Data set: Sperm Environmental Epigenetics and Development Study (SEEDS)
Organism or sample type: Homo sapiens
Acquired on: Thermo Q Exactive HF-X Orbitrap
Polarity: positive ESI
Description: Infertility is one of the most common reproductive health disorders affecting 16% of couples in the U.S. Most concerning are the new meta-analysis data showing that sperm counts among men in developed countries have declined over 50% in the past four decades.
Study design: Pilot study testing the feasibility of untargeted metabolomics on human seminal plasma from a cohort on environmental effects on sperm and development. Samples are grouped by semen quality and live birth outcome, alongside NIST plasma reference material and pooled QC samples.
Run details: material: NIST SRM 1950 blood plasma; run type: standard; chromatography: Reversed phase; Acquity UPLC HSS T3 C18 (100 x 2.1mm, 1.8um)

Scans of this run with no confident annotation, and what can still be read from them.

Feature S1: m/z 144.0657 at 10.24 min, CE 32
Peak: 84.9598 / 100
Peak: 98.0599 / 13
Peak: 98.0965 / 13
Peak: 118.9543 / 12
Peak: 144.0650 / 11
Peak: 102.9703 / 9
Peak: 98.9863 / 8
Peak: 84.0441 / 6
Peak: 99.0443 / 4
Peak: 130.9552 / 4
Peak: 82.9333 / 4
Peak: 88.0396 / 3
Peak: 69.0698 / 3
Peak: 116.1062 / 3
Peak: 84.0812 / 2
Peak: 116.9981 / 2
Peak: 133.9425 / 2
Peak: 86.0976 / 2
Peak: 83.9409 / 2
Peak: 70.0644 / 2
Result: Ion formula probably C6H10NO3+. This spectrum alone may not be enough to confirm it. Much of the strong signal is not assigned to this ion. The spectrum may be mixed.

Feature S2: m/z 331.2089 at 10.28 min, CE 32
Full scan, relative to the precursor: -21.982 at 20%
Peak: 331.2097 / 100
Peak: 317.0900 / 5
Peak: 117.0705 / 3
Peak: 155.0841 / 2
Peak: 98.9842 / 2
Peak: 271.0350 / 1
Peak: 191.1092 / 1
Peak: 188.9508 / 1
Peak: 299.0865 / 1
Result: Ion formula probably C21H29O3+. What was isolated is the M+2 isotope of that ion.

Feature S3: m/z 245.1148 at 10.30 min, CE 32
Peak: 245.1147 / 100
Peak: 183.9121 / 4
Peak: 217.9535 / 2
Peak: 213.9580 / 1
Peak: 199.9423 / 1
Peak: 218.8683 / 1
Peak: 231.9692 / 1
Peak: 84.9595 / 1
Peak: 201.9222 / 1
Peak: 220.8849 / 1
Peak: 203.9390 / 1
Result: Reads as inorganic or metal-containing ion. Confidence 0.80. The spectrum may be mixed.

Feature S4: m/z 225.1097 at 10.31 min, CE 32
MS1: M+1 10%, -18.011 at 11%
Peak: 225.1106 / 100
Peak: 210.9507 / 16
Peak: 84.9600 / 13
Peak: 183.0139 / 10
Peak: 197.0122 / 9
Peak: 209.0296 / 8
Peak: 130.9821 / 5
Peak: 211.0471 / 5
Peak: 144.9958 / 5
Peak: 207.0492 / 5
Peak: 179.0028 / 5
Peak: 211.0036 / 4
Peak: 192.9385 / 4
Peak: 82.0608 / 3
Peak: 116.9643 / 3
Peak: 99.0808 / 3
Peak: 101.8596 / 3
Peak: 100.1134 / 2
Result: Ion formula probably C10H18NaO4+. This ion alone may not settle the call.

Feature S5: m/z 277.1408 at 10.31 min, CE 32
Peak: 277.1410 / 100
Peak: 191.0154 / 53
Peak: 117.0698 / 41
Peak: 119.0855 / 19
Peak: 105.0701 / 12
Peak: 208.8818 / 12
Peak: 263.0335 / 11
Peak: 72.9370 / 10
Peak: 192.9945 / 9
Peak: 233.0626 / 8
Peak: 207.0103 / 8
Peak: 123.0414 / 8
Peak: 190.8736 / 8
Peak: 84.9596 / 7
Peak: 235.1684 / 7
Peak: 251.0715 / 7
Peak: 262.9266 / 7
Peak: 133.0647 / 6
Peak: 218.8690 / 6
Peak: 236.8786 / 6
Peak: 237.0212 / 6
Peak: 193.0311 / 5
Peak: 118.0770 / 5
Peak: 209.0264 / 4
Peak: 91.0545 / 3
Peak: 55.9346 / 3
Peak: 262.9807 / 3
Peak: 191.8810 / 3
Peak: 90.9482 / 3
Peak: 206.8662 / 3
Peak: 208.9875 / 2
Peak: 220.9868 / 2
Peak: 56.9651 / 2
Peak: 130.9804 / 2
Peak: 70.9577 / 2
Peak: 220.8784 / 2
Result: Reads as inorganic or metal-containing ion. This scan alone may not settle the call. Confidence 0.78. The spectrum may be mixed.

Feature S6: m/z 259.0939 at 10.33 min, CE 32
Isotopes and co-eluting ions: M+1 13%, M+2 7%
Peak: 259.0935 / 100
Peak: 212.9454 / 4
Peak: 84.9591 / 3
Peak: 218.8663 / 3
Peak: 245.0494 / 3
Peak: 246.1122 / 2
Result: Ion formula probably C13H16NaO4+. This ion alone may not settle the call.

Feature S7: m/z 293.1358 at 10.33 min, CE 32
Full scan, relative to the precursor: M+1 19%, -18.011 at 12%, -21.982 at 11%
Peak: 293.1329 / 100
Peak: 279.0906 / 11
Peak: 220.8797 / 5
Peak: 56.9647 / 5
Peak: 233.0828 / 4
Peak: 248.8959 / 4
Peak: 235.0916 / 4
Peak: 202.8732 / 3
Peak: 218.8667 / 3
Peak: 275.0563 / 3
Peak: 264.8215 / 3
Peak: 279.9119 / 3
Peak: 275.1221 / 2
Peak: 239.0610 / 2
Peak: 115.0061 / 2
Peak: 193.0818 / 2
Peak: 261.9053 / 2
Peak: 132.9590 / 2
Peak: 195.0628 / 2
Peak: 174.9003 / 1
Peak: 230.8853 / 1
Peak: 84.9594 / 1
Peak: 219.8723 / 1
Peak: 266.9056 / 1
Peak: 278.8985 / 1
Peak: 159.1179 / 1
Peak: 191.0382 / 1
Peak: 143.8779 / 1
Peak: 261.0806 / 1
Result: Reads as inorganic or metal-containing ion. This scan alone may not settle the call. Confidence 0.78.

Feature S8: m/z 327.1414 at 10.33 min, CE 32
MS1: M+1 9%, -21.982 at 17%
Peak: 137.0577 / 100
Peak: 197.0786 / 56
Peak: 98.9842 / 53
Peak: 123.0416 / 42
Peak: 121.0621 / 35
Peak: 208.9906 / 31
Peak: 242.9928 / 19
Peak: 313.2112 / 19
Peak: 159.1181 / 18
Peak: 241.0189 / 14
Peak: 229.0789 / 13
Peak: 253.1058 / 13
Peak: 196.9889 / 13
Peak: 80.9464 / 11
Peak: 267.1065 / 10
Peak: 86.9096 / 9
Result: Formula candidates: C14H24NaO7+ (47% of fragment height).

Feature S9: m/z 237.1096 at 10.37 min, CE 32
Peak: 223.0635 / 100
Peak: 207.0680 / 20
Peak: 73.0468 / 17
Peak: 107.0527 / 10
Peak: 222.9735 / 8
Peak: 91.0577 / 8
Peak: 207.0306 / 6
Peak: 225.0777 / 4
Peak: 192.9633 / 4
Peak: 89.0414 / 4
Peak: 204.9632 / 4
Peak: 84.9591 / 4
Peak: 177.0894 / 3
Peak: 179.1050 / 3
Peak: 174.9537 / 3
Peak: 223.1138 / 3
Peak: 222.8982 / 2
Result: Reads as siloxane background ion. Confidence 0.95. The spectrum may be mixed.

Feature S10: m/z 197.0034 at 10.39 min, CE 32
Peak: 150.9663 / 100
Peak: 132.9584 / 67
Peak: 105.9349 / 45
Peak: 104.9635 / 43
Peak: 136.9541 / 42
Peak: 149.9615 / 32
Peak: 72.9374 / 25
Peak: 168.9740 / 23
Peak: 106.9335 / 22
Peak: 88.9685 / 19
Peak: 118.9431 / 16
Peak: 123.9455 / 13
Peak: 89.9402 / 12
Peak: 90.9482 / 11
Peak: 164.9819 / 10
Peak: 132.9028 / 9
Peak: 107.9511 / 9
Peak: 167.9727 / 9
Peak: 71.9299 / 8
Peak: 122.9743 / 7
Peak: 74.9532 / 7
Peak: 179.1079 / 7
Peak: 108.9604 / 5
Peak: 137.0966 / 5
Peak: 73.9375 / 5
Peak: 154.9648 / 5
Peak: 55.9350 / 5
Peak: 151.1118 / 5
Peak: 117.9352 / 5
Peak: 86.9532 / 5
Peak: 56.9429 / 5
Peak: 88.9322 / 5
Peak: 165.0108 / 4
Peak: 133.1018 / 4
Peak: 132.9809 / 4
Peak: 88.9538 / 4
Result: Reads as inorganic or metal-containing ion. Confidence 0.80. The spectrum may be mixed.

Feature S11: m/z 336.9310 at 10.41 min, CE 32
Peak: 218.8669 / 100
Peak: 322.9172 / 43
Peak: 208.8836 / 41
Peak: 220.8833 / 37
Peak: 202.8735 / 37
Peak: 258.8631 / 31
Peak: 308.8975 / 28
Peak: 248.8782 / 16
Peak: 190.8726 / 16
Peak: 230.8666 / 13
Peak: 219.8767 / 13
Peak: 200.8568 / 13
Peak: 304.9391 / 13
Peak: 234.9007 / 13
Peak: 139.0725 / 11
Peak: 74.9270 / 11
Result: Reads as inorganic or metal-containing ion. Confidence 0.80. The spectrum may be mixed.

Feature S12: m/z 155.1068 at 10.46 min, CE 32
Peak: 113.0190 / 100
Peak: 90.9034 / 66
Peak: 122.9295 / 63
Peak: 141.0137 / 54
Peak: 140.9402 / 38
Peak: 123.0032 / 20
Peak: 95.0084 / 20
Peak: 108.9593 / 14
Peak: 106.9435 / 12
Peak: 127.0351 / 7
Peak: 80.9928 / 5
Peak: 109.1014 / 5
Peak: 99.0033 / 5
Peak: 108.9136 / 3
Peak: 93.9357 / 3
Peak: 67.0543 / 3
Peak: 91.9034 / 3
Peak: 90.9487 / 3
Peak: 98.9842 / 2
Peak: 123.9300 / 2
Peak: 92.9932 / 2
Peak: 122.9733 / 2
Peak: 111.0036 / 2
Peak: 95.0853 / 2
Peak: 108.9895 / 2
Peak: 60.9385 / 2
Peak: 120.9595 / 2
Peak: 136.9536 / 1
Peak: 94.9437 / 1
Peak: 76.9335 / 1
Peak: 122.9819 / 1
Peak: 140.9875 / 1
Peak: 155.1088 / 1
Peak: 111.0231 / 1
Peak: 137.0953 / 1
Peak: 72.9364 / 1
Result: Composition C9H15O2+; not identified further. May be an in-source fragment. Much of the strong signal is not assigned to this ion. The spectrum may be mixed.

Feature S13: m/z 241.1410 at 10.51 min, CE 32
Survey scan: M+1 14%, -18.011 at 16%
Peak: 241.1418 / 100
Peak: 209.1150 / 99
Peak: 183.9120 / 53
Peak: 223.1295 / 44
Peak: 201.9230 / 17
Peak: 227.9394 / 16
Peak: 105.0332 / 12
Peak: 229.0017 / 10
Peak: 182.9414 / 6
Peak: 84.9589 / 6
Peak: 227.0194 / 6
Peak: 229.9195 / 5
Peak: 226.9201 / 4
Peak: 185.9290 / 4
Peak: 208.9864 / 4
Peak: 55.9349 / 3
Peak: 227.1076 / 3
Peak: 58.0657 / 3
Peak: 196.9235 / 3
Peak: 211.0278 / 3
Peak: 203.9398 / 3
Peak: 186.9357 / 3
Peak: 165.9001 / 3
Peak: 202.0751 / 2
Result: Neutral losses: H2O to 223.1295, CH4O to 209.1150.

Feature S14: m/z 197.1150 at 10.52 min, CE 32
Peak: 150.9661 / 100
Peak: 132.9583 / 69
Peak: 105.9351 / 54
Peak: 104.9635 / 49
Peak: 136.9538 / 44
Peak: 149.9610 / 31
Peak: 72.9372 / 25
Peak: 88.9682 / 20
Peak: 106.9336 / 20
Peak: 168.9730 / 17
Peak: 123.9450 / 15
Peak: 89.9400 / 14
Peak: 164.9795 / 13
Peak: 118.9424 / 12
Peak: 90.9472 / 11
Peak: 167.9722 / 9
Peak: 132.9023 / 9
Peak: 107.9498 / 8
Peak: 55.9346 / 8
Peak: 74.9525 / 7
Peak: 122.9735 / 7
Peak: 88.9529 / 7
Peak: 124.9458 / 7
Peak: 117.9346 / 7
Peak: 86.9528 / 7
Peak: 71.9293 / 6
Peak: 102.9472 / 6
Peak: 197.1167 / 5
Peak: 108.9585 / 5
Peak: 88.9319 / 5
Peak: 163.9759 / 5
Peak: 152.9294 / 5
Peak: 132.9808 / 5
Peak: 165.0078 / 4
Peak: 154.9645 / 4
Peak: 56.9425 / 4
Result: Reads as inorganic or metal-containing ion. Confidence 0.80. The spectrum may be mixed.

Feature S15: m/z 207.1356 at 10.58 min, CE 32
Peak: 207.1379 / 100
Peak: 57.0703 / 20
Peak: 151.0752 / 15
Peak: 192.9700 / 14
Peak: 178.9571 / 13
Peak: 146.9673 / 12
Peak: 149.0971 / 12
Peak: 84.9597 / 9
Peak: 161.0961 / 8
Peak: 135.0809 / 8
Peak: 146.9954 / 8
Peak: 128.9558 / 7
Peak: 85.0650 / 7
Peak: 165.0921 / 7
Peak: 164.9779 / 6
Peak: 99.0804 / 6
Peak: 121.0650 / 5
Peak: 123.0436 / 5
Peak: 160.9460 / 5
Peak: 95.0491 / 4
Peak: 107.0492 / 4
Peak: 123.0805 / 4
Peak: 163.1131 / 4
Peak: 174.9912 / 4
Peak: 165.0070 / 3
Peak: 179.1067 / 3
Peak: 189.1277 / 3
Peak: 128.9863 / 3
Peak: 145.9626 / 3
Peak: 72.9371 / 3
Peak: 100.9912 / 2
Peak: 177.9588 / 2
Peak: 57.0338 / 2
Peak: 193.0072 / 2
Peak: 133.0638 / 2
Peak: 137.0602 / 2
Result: Small ions: 135.0809 C9H11O+, 99.0804 C6H11O+, 85.0650 C5H9O+, 57.0703 C4H9+, 57.0338 C3H5O+. The spectrum may be mixed.
